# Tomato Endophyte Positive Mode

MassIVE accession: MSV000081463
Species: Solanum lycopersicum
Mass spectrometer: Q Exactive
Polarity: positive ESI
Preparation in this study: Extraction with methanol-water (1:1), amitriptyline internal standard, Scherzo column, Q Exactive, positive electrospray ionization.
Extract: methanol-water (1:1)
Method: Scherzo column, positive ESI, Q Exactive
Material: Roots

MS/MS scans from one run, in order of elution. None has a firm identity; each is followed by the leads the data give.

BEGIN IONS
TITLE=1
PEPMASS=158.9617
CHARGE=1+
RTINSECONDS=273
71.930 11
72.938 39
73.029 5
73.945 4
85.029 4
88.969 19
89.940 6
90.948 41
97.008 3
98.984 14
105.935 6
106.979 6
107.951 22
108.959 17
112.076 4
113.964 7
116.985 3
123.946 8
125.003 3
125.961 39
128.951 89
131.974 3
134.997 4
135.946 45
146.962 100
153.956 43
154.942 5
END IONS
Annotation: Likely inorganic or metal-containing ion. Estimated probability 0.80.

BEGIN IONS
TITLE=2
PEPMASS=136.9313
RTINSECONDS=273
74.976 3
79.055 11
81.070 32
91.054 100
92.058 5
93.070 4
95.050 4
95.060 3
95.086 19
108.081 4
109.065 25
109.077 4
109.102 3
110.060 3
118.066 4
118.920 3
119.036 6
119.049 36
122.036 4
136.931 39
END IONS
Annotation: Formula: undetermined. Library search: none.

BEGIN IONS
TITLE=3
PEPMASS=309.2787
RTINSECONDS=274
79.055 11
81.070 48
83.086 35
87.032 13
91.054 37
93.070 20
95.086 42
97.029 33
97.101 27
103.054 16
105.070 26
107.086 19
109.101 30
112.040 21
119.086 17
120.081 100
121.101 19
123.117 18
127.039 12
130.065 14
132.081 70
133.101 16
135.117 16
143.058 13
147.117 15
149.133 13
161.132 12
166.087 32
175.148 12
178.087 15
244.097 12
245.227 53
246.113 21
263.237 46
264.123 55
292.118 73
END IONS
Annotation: Neutral losses: C2H6O to 263.237. Small ions: 149.133 C11H17+, 135.117 C10H15+, 123.117 C9H15+, 121.101 C9H13+, 109.101 C8H13+, 107.086 C8H11+, 105.070 C8H9+, 103.054 C8H7+, 97.101 C7H13+, 97.029 C5H5O2+, 95.086 C7H11+, 93.070 C7H9+, 91.054 C7H7+, 83.086 C6H11+, 81.070 C6H9+, 79.055 C6H7+. Often a marker: 91.054 (benzyl or tropylium); isomers are possible. Formula: undetermined. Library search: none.

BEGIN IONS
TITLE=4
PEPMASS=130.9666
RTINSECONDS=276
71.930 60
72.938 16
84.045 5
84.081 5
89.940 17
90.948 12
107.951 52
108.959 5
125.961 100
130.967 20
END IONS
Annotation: Likely inorganic or metal-containing ion. Estimated probability 0.80.

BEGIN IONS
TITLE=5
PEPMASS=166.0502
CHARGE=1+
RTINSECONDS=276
93.070 1
95.049 10 C6H7O+ (loss of C2HNO2)
103.055 1
107.036 1
107.049 1 C7H7O+ (loss of CHNO2)
108.045 2 C6H6NO+ (loss of C2H2O2)
110.060 12 C6H8NO+ (loss of C2O2)
120.081 18
121.065 1
122.060 5 C7H8NO+ (loss of CO2)
123.044 5 C7H7O2+ (loss of HNCO)
138.055 6 C7H8NO2+ (loss of CO)
138.091 1
141.055 1
142.967 2
148.076 1
151.027 6 C7H5NO3+•
166.050 100 precursor
END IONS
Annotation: Likely formula C8H7NO3 ([M+H]+, ion C8H8NO3+). Estimated probability 0.88.
Candidates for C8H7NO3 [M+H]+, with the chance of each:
Coixol, COc1ccc2nc(O)oc2c1 (0.46)
5-methoxy-3H-1,3-benzoxazol-2-one, COc1ccc2oc(=O)[nH]c2c1 (0.11)
none of these (0.43)

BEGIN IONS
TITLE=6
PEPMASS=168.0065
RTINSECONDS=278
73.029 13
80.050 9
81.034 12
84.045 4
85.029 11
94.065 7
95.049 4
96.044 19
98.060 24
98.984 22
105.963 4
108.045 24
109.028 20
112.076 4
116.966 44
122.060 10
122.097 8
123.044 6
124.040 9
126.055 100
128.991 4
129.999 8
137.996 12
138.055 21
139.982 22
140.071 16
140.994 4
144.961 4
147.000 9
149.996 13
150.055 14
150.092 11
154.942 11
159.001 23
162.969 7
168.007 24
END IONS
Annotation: Neutral losses: H2O to 149.996, CH2O to 137.996. Small ions: 85.029 C4H5O2+, 73.029 C3H5O2+. Formula: undetermined. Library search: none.

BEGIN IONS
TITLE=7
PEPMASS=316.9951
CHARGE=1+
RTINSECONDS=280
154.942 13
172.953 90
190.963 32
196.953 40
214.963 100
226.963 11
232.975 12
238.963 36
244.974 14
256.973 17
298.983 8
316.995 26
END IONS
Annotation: Likely inorganic or metal-containing ion. Estimated probability 0.80.

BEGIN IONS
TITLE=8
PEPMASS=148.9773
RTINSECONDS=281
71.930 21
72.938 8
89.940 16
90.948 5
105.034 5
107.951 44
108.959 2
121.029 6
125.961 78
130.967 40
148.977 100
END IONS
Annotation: Probably not a sample metabolite as such: iron adduct ion, FeC2H7NO3+. Estimated probability 0.97.
